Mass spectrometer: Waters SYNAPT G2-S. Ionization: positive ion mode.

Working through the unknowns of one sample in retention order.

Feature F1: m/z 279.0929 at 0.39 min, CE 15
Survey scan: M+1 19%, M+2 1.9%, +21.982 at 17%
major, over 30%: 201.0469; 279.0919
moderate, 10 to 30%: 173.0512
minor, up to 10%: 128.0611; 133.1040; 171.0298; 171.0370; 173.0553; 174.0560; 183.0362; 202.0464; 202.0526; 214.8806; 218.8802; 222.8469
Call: [M+H]+ of C18H15OP, probably Triphenylphosphine oxide, O=P(c1ccccc1)(c1ccccc1)c1ccccc1. Estimated probability 0.72.
Ranked candidates for C18H15OP [M+H]+: Triphenylphosphine oxide, O=P(c1ccccc1)(c1ccccc1)c1ccccc1: 0.72; none of these: 0.28
Assigned peaks: 279.0919 = precursor; 201.0469 = C12H10OP+ loss of C6H6

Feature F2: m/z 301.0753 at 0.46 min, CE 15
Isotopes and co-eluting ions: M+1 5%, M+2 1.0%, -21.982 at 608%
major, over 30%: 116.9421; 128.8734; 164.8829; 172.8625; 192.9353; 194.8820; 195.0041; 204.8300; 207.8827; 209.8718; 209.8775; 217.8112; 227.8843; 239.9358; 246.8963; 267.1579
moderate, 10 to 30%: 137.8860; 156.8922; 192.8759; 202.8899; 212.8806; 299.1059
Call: Tentative composition C18H15NaOP+. This ion alone may not settle the call. Much of the strong signal is not assigned to this ion.

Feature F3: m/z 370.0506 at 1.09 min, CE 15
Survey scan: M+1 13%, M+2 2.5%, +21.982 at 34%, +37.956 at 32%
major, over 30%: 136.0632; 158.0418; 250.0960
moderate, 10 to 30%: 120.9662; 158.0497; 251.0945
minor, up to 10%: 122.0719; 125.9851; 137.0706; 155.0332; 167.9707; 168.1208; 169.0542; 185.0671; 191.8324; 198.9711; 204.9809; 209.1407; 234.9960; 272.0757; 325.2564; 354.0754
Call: Tentative composition C10H14N5NaO7P+. Estimated probability 0.87.
Assigned peaks: 272.0757 = C10H11N5NaO3+ loss of H3PO4; 167.9707 = C2H3NO6P+; 137.0706 = C7H9N2O+; 122.0719 = C6H8N3+

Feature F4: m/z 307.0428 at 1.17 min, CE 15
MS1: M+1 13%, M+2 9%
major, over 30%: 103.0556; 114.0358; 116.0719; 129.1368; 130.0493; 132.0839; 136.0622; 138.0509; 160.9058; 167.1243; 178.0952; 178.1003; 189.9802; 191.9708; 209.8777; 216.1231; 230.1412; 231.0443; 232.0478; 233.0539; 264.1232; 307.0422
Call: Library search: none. No formula scored well. Low-mass fragments fit 103.0556 C8H7+.

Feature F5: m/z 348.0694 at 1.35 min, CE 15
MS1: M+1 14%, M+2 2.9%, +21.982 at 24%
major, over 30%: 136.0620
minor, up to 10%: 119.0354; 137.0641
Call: Likely adenosine 5'-monophosphate, Nc1ncnc2c1ncn2C1OC(COP(=O)(O)O)C(O)C1O or a close isomer (C10H14N5O7P, [M+H]+). Estimated probability 0.84.
Ranked candidates for C10H14N5O7P [M+H]+: adenosine 5'-monophosphate, Nc1ncnc2c1ncn2C1OC(COP(=O)(O)O)C(O)C1O: 0.29; 3'-AMP, Nc1ncnc2c1ncn2C1OC(CO)C(OP(=O)(O)O)C1O: 0.05; 2'-Adenylic acid, Nc1ncnc2c1ncn2C1OC(CO)C(O)C1OP(=O)(O)O: 0.04; none of these: 0.62

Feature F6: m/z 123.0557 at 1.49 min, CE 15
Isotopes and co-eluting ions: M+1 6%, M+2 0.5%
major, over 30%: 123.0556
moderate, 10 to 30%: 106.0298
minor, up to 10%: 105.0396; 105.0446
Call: Ion C6H7N2O+, likely [M+H]+ of C6H6N2O; structure open. A better scan would help confirm this. Estimated probability 0.74.
Assigned peaks: 123.0556 = precursor; 106.0298 = C6H4NO+ loss of NH3; 105.0446 = C6H5N2+ loss of H2O

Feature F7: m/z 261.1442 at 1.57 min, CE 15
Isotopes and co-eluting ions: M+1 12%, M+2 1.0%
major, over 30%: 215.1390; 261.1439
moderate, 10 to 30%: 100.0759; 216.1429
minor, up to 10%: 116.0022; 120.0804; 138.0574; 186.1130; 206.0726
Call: Ion C11H21N2O5+, likely [M+H]+ of C11H20N2O5; structure open. Estimated probability 0.73.
Assigned peaks: 261.1439 = precursor; 215.1390 = C10H19N2O3+ loss of CH2O2; 100.0759 = C5H10NO+

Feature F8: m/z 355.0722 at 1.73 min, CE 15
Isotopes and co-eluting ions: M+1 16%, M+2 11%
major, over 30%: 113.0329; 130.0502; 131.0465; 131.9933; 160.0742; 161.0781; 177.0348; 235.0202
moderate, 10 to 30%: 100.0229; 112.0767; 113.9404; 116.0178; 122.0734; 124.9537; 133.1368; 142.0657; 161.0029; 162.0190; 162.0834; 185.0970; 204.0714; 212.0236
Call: [M+H]+ of C10H18N4O6S2; a weak lead is Cys-Gly disulfide, NC(CSSCC(N)C(=O)NCC(=O)O)C(=O)NCC(=O)O or something close to it. A better scan would help confirm this. Estimated probability 0.57.
Ranked candidates for C10H18N4O6S2 [M+H]+: Cys-Gly disulfide, NC(CSSCC(N)C(=O)NCC(=O)O)C(=O)NCC(=O)O: 0.57; none of these: 0.43
Assigned peaks: 235.0202 = C7H11N2O3S2+; 212.0236 = C5H10NO6S+; 177.0348 = C8H7N3S+•; 161.0029 = C4H5N2O3S+; 131.0465 = C4H7N2O3+; 130.0502 = C5H8NO3+; 124.9537 = CHO5S+; 122.0734 = C8H10O+•; 116.0178 = C4H6NOS+; 112.0767 = C6H10NO+; 100.0229 = C4H6NS+
